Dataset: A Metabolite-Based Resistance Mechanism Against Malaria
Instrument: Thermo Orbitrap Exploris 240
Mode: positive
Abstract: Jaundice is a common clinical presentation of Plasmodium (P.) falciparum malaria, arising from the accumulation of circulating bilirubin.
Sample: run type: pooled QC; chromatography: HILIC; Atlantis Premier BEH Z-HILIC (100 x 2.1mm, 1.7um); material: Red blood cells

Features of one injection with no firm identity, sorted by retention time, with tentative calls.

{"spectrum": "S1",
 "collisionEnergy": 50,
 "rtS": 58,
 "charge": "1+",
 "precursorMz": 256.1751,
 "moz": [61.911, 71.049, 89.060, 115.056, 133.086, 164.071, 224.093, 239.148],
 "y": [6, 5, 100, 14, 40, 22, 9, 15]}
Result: [M+NH4]+ of C10H22O6, probably pentaethylene glycol, OCCOCCOCCOCCOCCO.
Structure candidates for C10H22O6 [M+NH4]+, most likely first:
- pentaethylene glycol, OCCOCCOCCOCCOCCO 0.86
- not listed 0.14
Peaks:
- 239.148: C10H23O6+ (loss of NH3)
- 133.086: C6H13O3+ from *CCOCCOCCO
- 89.060: C4H9O2+ from *CCOCCO
- 71.049: C4H7O+

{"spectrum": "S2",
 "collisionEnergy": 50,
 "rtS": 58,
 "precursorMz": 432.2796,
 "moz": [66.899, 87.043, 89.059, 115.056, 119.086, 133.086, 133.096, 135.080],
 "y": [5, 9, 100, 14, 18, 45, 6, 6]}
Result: [M+NH4]+ of C18H38O10, probably Nonaethylene glycol, OCCOCCOCCOCCOCCOCCOCCOCCOCCO. Class: Organooxygen compounds.
Structure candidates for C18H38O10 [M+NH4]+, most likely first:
- Nonaethylene glycol, OCCOCCOCCOCCOCCOCCOCCOCCOCCO 0.89
- not listed 0.11
Peaks:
- 135.080: C9H11O+
- 133.086: C6H13O3+ from *CCOCCOCCO
- 119.086: C9H11+
- 89.059: C4H9O2+ from *CCOCCO
- 87.043: C4H7O2+

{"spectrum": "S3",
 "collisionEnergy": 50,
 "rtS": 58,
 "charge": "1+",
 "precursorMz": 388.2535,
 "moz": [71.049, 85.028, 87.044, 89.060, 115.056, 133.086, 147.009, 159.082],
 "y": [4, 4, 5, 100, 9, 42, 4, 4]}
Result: [M+NH4]+ of C16H34O9, probably Octaethylene glycol, OCCOCCOCCOCCOCCOCCOCCOCCO. Class: Organooxygen compounds.
Structure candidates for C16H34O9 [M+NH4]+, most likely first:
- Octaethylene glycol, OCCOCCOCCOCCOCCOCCOCCOCCO 0.89
- not listed 0.11
Peaks:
- 133.086: C6H13O3+ from *CCOCCOCCO
- 89.060: C4H9O2+ from *CCOCCO
- 87.044: C4H7O2+
- 85.028: C4H5O2+
- 71.049: C4H7O+

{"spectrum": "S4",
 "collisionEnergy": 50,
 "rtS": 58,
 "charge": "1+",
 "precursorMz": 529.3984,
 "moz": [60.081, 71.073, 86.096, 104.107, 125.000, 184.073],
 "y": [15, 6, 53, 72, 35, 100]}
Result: By mass alone: 104.107 C5H14NO+, 86.096 C5H12N+, 60.081 C3H10N+.

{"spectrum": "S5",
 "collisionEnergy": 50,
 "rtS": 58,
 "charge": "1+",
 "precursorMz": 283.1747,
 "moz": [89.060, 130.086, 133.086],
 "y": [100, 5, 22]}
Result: [M+H]+ of C12H26O7, probably Hexaethylene glycol, OCCOCCOCCOCCOCCOCCO. Class: Organooxygen compounds.
Structure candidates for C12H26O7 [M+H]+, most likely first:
- Hexaethylene glycol, OCCOCCOCCOCCOCCOCCO 0.81
- not listed 0.19
Peaks:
- 133.086: C6H13O3+ from *CCOCCOCCO
- 89.060: C4H9O2+ from *CCOCCO

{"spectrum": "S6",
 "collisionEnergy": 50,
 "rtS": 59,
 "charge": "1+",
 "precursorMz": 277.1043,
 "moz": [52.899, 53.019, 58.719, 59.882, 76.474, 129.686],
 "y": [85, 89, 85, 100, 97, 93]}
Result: The ion is C10H22KO6+. Another ion of the same compound would help confirm this. Much of the strong signal is not assigned to this ion.

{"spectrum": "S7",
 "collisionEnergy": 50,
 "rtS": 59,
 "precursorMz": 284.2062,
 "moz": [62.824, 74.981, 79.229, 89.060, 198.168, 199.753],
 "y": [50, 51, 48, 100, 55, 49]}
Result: The ion is C12H30NO6+. A better scan would help confirm this. Much of the strong signal is not assigned to this ion.

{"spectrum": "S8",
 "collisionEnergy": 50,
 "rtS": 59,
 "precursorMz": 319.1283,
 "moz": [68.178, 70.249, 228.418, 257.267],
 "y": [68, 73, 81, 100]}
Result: The ion is C16H19N2O5+. A better scan would help confirm this. Much of the strong signal is not assigned to this ion. The spectrum may be mixed.

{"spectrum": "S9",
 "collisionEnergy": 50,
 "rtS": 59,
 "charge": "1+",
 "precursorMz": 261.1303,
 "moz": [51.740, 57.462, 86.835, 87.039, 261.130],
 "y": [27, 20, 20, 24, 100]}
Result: The ion is C10H22NaO6+. Another ion of the same compound would help confirm this.

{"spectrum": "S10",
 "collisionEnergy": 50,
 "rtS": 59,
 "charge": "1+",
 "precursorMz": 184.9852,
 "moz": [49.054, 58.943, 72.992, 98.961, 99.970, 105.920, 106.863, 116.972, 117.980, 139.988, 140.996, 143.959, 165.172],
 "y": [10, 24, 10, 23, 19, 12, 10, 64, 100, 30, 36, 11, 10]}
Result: Reads as inorganic or metal-containing ion.

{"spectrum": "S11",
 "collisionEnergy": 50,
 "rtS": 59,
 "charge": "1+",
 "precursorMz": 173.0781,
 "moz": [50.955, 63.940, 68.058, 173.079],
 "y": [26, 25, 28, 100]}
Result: The ion is C6H14NaO4+. Another ion of the same compound would help confirm this.

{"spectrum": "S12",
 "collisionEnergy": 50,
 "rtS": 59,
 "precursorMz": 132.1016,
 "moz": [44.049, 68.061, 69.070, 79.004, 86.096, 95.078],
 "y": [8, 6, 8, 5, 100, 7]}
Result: Likely Leucine, CC(C)CC(N)C(=O)O or a close isomer (C6H13NO2, [M+H]+). Class: Carboxylic acids and derivatives.
Structure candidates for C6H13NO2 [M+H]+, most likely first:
- Leucine, CC(C)CC(N)C(=O)O 0.40
- not listed 0.60
Peaks:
- 86.096: C5H12N+ (loss of CH2O2)
- 69.070: C5H9+ (loss of CH5NO2)
- 44.049: C2H6N+ (loss of C4H8O2)

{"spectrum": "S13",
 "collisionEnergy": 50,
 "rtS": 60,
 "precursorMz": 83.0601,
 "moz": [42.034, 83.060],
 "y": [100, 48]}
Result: The ion is C4H7N2+. A better scan would help confirm this.
Peaks:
- 83.060: C4H7N2+ precursor
- 42.034: C2H4N+ (loss of C2H3N)

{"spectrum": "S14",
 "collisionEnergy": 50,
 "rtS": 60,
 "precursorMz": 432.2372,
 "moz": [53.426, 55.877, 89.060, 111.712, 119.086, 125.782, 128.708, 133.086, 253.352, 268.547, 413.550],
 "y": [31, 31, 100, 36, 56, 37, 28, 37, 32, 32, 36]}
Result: Ion formula probably C24H34NO6+. Much of the strong signal is not assigned to this ion.

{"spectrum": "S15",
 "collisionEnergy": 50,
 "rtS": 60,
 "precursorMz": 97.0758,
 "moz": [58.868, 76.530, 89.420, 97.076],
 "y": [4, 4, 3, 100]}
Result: The ion is C5H9N2+. A better scan would help confirm this.

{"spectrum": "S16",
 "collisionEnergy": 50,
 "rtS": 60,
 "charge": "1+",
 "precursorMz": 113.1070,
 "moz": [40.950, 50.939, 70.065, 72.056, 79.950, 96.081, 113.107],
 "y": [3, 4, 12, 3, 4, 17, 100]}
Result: The ion is C6H13N2+. A better scan would help confirm this.
Structure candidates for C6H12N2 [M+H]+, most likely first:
- 2,4,5-trimethyl-2,3-dihydro-1H-imidazole, CC1=C(C)NC(C)N1 0.10
- 5,6-dimethyl-1,2,3,6-tetrahydropyrazine, CC1=NCCNC1C 0.09
- 1,2,3,6,7,8-hexahydro-1,4-diazocine, C1=NCCNCCC1 0.06
- 1-[(2R)-pyrrolidin-2-yl]ethanimine, CC(=N)C1CCCN1 0.03
- not listed 0.72
Peaks:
- 113.107: C6H13N2+ precursor
- 96.081: C6H10N+ (loss of NH3)
- 70.065: C4H8N+ (loss of C2H5N)

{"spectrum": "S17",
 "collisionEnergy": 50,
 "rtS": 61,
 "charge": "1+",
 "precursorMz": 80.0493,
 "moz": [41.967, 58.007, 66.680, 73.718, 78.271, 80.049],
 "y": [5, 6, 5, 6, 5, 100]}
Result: Ion formula probably C5H6N+. A better scan would help confirm this.

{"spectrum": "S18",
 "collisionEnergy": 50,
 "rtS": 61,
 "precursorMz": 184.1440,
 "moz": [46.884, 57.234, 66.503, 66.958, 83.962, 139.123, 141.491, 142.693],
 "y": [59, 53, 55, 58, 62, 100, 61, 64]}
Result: Ion formula probably C9H18N3O+. A better scan would help confirm this. Much of the strong signal is not assigned to this ion.

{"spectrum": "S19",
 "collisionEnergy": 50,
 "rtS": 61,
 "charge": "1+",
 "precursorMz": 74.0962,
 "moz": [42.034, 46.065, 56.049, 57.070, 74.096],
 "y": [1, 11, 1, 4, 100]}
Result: The ion is C4H12N+. Class: Organonitrogen compounds.
Peaks:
- 74.096: C4H12N+ precursor
- 57.070: C4H9+ (loss of NH3)
- 46.065: C2H8N+ (loss of C2H4)
